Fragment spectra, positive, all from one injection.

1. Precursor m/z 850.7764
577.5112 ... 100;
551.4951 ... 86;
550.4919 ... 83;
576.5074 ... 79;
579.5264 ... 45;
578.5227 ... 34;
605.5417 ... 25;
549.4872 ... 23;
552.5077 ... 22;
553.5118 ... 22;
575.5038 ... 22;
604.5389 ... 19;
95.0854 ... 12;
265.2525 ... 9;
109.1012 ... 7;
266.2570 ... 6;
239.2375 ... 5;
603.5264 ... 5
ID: Ion formula C53H102NO6+; adduct and structure open. What was isolated is the M+2 isotope of that ion. Elutes at 27.7 min.

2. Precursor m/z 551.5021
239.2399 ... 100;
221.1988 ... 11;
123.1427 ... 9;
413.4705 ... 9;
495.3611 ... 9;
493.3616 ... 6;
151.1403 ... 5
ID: Ion formula C35H67O4+; adduct and structure open. A better scan would help confirm this. Elutes at 28.3 min.

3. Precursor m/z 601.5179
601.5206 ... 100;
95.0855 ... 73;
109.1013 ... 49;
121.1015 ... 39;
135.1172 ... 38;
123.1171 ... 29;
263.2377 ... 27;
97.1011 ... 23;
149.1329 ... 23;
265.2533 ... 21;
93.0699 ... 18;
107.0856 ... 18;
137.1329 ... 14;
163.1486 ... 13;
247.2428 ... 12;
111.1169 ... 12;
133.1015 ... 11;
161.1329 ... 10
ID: Likely formula C39H70O5 ([M+H-H2O]+, ion C39H69O4+). Estimated probability 0.85. Elutes at 27.7 min.
Fragment ions: m/z 93.0699 C7H9+; m/z 95.0855 C7H11+; m/z 97.1011 C7H13+; m/z 107.0856 C8H11+; m/z 109.1013 C8H13+; m/z 111.1169 C8H15+; m/z 121.1015 C9H13+; m/z 123.1171 C9H15+; m/z 133.1015 C10H13+; m/z 135.1172 C10H15+; m/z 137.1329 C10H17+; m/z 149.1329 C11H17+; m/z 161.1329 C12H17+; m/z 163.1486 C12H19+; m/z 247.2428 C18H31+; m/z 263.2377 C18H31O+; m/z 265.2533 C18H33O+; m/z 601.5206 C39H69O4+ (precursor)

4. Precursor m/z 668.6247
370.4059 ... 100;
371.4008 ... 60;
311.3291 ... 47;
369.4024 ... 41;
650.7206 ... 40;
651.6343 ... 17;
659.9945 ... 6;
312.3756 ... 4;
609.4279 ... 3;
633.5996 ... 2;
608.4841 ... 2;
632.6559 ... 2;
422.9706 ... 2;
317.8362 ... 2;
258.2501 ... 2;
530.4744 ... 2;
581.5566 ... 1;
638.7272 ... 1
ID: Ion formula probably C45H80NO2+. What was isolated is the M+2 isotope of that ion. Elutes at 28.5 min.

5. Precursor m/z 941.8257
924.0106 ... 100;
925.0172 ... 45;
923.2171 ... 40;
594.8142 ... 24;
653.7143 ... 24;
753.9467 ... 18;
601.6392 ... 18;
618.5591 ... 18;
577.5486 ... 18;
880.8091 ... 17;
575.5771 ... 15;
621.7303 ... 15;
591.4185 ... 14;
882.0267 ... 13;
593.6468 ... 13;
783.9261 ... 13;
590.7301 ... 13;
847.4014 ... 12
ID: Ion formula probably C59H109N2O6+. This ion alone may not settle the call. Elutes at 27.8 min.

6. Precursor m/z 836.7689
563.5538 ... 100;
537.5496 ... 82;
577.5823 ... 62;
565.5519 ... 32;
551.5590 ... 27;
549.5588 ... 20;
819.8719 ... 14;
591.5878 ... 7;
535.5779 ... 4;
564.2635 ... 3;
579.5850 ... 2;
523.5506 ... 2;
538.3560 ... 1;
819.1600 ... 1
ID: Ion formula probably C52H102NO6+. A better scan would help confirm this. Elutes at 28.0 min.

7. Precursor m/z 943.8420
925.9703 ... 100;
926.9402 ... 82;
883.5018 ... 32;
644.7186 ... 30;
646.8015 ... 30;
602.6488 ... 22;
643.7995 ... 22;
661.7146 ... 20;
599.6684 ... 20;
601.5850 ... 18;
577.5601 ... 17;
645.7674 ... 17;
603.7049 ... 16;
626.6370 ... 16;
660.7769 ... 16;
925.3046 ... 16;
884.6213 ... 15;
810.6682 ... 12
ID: Ion formula probably C59H111N2O6+. This ion alone may not settle the call. Elutes at 28.3 min.

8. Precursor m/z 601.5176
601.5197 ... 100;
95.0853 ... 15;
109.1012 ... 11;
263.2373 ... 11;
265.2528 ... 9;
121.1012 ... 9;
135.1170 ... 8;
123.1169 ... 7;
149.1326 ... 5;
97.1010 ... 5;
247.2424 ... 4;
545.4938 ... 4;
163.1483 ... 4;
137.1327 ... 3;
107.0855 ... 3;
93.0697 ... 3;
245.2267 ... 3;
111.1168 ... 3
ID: Likely formula C39H70O5 ([M+H-H2O]+, ion C39H69O4+). Estimated probability 0.90. Elutes at 28.3 min.
Fragment ions: m/z 93.0697 C7H9+; m/z 95.0853 C7H11+; m/z 97.1010 C7H13+; m/z 107.0855 C8H11+; m/z 109.1012 C8H13+; m/z 111.1168 C8H15+; m/z 121.1012 C9H13+; m/z 123.1169 C9H15+; m/z 135.1170 C10H15+; m/z 137.1327 C10H17+; m/z 149.1326 C11H17+; m/z 163.1483 C12H19+; m/z 245.2267 C18H29+; m/z 247.2424 C18H31+; m/z 263.2373 C18H31O+; m/z 265.2528 C18H33O+; m/z 545.4938 C36H65O3+ (C3H4O lost); m/z 601.5197 C39H69O4+ (precursor)

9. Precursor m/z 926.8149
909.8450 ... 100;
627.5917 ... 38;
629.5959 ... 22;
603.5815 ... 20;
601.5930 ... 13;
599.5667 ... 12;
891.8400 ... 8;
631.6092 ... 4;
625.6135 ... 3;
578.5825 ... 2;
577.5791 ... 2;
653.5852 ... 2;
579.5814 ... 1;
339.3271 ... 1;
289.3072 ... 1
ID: Ion formula C59H108NO6+; adduct and structure open. A better scan would help confirm this. Elutes at 27.9 min.

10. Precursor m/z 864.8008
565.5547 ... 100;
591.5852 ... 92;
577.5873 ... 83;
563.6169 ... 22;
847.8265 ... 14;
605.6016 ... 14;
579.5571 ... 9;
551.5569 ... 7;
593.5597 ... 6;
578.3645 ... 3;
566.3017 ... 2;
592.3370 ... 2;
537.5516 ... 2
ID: Ion formula probably C54H106NO6+. A better scan would help confirm this. Elutes at 28.5 min.

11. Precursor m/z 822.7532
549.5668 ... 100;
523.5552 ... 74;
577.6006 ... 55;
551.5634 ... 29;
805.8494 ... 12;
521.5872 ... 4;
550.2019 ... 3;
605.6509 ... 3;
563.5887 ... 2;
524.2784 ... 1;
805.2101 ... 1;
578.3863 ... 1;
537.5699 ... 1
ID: Ion formula C51H100NO6+; adduct and structure open. A better scan would help confirm this. Elutes at 27.7 min.

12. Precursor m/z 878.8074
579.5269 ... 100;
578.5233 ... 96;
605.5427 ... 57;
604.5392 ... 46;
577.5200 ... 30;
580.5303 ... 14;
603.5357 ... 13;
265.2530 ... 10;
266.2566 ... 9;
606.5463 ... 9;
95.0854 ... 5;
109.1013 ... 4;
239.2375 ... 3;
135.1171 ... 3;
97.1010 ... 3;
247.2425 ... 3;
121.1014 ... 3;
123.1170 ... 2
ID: Ion formula C55H106NO6+; adduct and structure open. What was isolated is the M+2 isotope of that ion. Elutes at 28.1 min.

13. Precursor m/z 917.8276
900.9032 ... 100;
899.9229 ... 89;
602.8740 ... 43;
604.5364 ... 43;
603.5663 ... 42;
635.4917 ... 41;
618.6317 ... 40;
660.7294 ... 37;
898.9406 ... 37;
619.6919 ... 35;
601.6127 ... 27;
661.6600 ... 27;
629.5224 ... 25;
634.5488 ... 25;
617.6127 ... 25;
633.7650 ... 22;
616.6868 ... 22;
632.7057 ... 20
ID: Ion formula probably C57H109N2O6+. This ion alone may not settle the call. Elutes at 28.2 min.

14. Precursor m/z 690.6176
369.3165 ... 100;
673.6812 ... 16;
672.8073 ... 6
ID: A weak lead: CE 20:4, C47H76O2, [M+NH4]+. A better scan would help confirm this. Estimated probability 0.61. Elutes at 28.2 min.
Fragment ions: m/z 369.3165 C26H41O+

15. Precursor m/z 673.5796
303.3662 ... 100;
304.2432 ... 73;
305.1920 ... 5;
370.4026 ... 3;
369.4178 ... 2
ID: Ion formula C45H76NaO2+; adduct and structure open. What was isolated is the M+2 isotope of that ion. Elutes at 28.5 min.

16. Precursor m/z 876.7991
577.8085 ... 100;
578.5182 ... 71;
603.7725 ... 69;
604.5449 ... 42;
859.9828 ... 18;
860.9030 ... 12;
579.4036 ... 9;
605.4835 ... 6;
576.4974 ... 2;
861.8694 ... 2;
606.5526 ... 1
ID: Ion formula probably C55H106NO6+. Elutes at 28.1 min.

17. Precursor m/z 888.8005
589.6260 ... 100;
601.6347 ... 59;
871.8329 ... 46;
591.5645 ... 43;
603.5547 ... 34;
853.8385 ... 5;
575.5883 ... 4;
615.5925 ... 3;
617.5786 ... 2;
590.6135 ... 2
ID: Ion formula probably C56H106NO6+. Elutes at 27.9 min.

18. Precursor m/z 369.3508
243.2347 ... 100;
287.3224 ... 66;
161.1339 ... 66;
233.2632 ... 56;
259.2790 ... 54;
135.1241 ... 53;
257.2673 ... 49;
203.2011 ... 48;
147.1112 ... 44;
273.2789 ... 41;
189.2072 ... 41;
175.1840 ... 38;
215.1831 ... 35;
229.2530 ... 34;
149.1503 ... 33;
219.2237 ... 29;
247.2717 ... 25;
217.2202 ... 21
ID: Ion formula C27H45+; adduct and structure open. A better scan would help confirm this. Some main peaks are unassigned, so the spectrum may be mixed. Elutes at 28.2 min.

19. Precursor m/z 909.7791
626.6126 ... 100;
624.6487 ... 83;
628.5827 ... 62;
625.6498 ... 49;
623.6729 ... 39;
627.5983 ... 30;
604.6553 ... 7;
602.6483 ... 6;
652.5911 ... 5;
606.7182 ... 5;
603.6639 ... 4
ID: Ion formula C57H104NaO6+; adduct and structure open. What was isolated is the M+2 isotope of that ion. Elutes at 28.4 min.

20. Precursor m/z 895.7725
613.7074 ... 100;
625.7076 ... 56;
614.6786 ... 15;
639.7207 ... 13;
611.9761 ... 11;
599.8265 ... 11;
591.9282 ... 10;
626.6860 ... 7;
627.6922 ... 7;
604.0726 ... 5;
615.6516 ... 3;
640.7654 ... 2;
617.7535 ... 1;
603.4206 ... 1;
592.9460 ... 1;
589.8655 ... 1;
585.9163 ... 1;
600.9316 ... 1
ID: Ion formula C56H104NaO6+; adduct and structure open. A better scan would help confirm this. Elutes at 28.5 min.

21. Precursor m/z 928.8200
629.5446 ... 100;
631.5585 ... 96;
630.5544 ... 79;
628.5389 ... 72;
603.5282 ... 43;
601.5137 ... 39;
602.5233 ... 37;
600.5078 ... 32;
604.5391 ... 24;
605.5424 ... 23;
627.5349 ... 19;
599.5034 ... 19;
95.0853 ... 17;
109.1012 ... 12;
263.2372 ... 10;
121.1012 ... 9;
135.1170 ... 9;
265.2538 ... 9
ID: Ion formula C59H108NO6+; adduct and structure open. What was isolated is the M+2 isotope of that ion. Elutes at 27.8 min.

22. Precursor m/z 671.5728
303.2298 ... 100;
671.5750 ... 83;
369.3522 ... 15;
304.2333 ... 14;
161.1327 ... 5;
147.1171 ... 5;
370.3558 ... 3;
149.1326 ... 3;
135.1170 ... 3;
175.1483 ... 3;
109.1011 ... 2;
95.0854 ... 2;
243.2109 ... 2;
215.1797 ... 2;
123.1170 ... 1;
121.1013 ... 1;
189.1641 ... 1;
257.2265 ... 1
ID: A weak lead: CE 18:2, C45H76O2, [M+Na]+. Estimated probability 0.57. Elutes at 28.5 min.
Fragment ions: m/z 147.1171 C11H15+; m/z 161.1327 C12H17+; m/z 303.2298 C18H32NaO2+; m/z 369.3522 C27H45+; m/z 671.5750 C45H76NaO2+ (precursor)

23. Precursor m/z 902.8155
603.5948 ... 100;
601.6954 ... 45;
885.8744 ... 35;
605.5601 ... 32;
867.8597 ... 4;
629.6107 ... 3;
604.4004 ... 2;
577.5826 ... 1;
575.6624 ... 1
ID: Ion formula probably C57H108NO6+. Elutes at 28.3 min.

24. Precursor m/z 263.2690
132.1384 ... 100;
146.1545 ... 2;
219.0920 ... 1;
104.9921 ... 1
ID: Ion formula probably C14H35N2O2+. Estimated probability 0.74. Elutes at 28.5 min.
Fragment ions: m/z 132.1384 C7H18NO+ (C7H17NO lost)

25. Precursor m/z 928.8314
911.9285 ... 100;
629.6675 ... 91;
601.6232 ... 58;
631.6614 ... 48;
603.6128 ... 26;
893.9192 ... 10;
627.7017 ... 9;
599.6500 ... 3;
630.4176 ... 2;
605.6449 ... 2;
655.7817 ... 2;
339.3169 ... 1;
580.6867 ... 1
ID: Ion formula probably C59H110NO6+. A better scan would help confirm this. Elutes at 28.3 min.

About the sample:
Sample origin: Homo sapiens
Instrument: LTQ Velos ETD
Study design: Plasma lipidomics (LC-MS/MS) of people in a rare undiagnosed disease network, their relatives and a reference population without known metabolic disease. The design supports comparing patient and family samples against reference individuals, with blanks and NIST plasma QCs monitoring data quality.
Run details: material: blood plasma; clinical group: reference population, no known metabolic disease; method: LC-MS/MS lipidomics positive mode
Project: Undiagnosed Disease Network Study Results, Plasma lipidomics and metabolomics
